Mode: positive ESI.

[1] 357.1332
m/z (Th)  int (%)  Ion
55.0187  10  C3H3O+
57.0705  10  C4H9+
74.0971  86
81.0700  12  C6H9+
91.0578  9
93.0702  9  C7H9+
95.0856  18  C7H11+
107.0854  10  C8H11+
109.1013  12  C8H13+
119.0857  9  C9H11+
131.0493  22  C9H7O+
133.1012  12
136.0617  37
137.0597  100  C8H9O2+
147.0811  9  C10H11O+
147.1168  10
151.0391  32  C8H7O3+
177.0544  16  C10H9O3+
183.1161  10  C14H15+
203.0704  10  C12H11O3+
224.2809  14
287.0098  10
Annotation: C20H21O6+; most likely C20H20O6 as [M+H]+. No structure assigned. Estimated probability 0.89. It comes off at 5.7 min.
Possible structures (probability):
- 0.12 Nortrachelogenin, COc1cc(CC2COC(=O)C2(O)Cc2ccc(O)c(OC)c2)ccc1O as [M+H-H2O]+
- 0.05 Pluviatolide, COc1cc(CC2C(=O)OCC2Cc2ccc3c(c2)OCO3)ccc1O as [M+H]+
- 0.04 COc1cc(CC2COC3Oc4cc5c(cc4CC23)OCO5)ccc1O as [M+H]+
- 0.79 none of these

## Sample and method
Source given for the study: environmental samples
Mass spectrometer: Q Exactive HF
Preparation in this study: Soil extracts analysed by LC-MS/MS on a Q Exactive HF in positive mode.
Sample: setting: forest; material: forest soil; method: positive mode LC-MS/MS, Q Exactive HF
Dataset: Tuebingen Forest Soil Meta-Metabolome
Accession: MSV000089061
